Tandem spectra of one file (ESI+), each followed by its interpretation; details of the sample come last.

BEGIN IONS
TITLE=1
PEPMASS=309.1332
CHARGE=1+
291.1296 21
273.1221 51
247.1443 100
245.1227 29
217.1212 32
203.1066 27 C13H15O2+
175.1111 22
159.1167 22 C12H15+
157.1010 21 C12H13+
147.1163 24 C11H15+
145.1008 25 C11H13+
133.1009 21 C10H13+
109.0650 20 C7H9O+
93.0702 21 C7H9+
END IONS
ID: Ion C16H21O6+, likely [M+H]+ of C16H20O6; structure open. (p = 0.84). Elutes at 5.6 min.

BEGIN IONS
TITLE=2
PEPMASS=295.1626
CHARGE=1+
295.1637 100 precursor
277.1140 9
249.1160 7
231.1003 12
217.0861 7
203.1063 13 C13H15O2+
189.0900 9 C10H14NaO2+
175.1119 7 C12H15O+
175.0750 9 C11H11O2+
161.0961 11 C11H13O+
147.0804 9 C10H11O+
143.0855 7 C11H11+
131.0854 7 C10H11+
119.0860 9 C9H11+
END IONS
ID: Best ion formula, uncertain: C13H24N2NaO4+. This ion alone may not settle the call. (p = 0.73). Elutes at 3.2 min.

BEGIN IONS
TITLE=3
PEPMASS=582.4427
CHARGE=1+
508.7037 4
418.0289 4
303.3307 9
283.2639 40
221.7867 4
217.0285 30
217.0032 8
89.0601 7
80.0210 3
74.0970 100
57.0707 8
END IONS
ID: Fragments with one fitting formula: 89.0601 C4H9O2+, 74.0970 C4H12N+. No confident formula. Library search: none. Elutes at 11.0 min.

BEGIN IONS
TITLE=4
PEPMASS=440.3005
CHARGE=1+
369.9193 5
303.3193 7
218.0027 33
103.9568 5
74.0970 100 C4H12N+
57.0706 10 C4H9+
END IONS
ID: Best ion formula, uncertain: C24H42NO6+. (p = 0.57). Elutes at 8.7 min.

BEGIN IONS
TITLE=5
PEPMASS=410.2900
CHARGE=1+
392.1853 3
303.3298 6
210.1849 2
180.9268 3
101.0938 3
74.0970 100 C4H12N+
68.0391 3
57.0706 10 C4H9+
END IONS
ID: Best ion formula, uncertain: C23H40NO5+. (p = 0.78). Elutes at 8.1 min.

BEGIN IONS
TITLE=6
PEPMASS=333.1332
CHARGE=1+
315.1930 8
314.9828 23
287.1277 29 C17H19O4+
259.0966 8 C15H15O4+
218.0371 25
218.0117 11
213.1267 7
213.0911 9 C14H13O2+
189.1266 7
185.0963 10 C13H13O+
159.1180 7 C12H15+
105.0338 100 C7H5O+
95.0858 7 C7H11+
81.0704 8 C6H9+
END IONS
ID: Best ion formula, uncertain: C18H21O6+. (p = 0.88). Elutes at 9.0 min.

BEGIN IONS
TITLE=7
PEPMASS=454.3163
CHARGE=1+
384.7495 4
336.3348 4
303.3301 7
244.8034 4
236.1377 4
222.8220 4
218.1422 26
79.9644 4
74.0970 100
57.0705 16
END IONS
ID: Fragments with one fitting formula: 74.0970 C4H12N+, 57.0705 C4H9+. No confident formula. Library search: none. Elutes at 8.3 min.

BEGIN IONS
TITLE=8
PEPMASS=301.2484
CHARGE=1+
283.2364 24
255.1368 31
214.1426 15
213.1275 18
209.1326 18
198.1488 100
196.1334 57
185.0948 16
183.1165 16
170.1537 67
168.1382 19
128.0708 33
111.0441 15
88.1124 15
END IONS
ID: Ion C16H33N2O3+, likely [M+H]+ of C16H32N2O3; structure open. Elutes at 5.3 min.

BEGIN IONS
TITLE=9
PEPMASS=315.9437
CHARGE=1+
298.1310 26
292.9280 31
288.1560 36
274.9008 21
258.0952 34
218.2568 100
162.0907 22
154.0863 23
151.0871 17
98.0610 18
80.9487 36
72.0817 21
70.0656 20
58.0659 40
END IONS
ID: Fragments with one fitting formula: 70.0656 C4H8N+. Commonly read as 70.0656 (proline immonium), though other structures fit. No confident formula. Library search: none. Elutes at 0.8 min.

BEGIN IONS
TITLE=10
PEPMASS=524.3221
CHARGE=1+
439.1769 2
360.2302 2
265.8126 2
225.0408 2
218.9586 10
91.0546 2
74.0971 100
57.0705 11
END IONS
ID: Fragments with one fitting formula: 74.0971 C4H12N+, 57.0705 C4H9+. No confident formula. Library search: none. Elutes at 7.3 min.

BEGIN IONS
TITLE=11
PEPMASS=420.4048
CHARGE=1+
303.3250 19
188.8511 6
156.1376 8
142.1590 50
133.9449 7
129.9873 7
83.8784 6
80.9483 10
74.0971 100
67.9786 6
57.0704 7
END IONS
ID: Fragments with one fitting formula: 142.1590 C9H20N+, 74.0971 C4H12N+, 57.0704 C4H9+. No confident formula. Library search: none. Elutes at 11.3 min.

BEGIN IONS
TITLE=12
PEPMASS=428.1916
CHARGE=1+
393.1514 3
347.1481 3
329.1366 3
219.9225 2
219.8959 4
133.0860 13 C6H13O3+
102.0679 9
89.0602 44 C4H9O2+
87.0445 6 C4H7O2+
80.0550 12
74.0970 100
73.0290 14 C3H5O2+
58.0420 7
57.0705 9 C4H9+
END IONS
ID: Best ion formula, uncertain: C20H30NO9+. This ion alone may not settle the call. (p = 0.90). Elutes at 4.6 min.

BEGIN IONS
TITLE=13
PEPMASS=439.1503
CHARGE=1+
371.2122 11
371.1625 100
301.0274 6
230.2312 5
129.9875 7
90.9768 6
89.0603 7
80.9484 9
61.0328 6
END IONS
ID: Fragments with one fitting formula: 89.0603 C4H9O2+. Candidate ion formulas, none certain: C26H24NaO5+ 0.10. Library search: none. Elutes at 12.7 min.

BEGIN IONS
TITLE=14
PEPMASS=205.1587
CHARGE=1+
205.1586 4 precursor
187.1477 2
187.1108 4
171.0138 2
159.1161 5
145.1011 4 C11H13+
145.0646 2
131.9744 8
131.0853 2
123.0806 100 C8H11O+
121.1010 3
113.9638 15
90.9476 2
72.9378 3
END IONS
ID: The ion is C14H21O+. This scan alone may not settle the call. (p = 0.98). Elutes at 8.9 min.

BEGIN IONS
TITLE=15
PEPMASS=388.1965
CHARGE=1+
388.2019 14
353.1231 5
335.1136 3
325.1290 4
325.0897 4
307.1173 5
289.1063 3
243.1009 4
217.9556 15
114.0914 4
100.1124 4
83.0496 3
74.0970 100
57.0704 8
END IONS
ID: Fragments with one fitting formula: 74.0970 C4H12N+, 57.0704 C4H9+. Candidate ion formulas, none certain: C18H30NO8+ 0.53. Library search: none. Elutes at 3.2 min.

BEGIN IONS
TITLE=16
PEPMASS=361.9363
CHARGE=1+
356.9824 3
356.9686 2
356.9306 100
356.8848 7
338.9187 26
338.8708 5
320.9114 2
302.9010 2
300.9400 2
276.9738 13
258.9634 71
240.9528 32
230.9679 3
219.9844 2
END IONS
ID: Reads as inorganic or metal-containing ion. (p = 0.80). Elutes at 0.6 min.

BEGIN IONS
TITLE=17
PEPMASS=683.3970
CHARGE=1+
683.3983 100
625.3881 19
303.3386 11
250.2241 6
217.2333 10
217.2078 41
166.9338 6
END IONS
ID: The ion is C34H60NaO12+. This ion alone may not settle the call. Elutes at 10.0 min.

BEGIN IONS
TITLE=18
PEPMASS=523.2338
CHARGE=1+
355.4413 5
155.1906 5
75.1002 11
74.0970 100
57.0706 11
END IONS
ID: Fragments with one fitting formula: 74.0970 C4H12N+, 57.0706 C4H9+. No confident formula. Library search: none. Elutes at 8.6 min.

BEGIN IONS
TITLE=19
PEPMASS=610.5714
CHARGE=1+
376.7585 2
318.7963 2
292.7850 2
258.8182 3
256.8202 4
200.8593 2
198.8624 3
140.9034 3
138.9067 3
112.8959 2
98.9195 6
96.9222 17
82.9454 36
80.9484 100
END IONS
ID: Reads as inorganic or metal-containing ion. (p = 0.65). Elutes at 0.7 min.

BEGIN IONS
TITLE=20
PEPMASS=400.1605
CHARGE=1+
382.1080 7
365.1262 6
336.1076 5 C16H18NO7+
319.1206 4
319.0805 5
303.3272 5
301.1100 4
276.0891 5
245.0831 4
201.0900 5
187.0750 4 C12H11O2+
175.0741 4
74.0970 100 C4H12N+
57.0704 9 C4H9+
END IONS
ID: Best ion formula, uncertain: C18H26NO9+. (p = 0.73). Elutes at 2.0 min.

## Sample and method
Source given for the study: environmental samples
MS platform: Q Exactive
Sample metadata: setting: shipboard incubation experiment; material: seawater dissolved organic matter (PPL extract); method: LC-MS/MS positive mode, Q Exactive
Study: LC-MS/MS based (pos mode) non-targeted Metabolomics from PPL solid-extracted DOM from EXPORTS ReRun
Keywords: dom, EXPORTS, Marine Metabolomics
MassIVE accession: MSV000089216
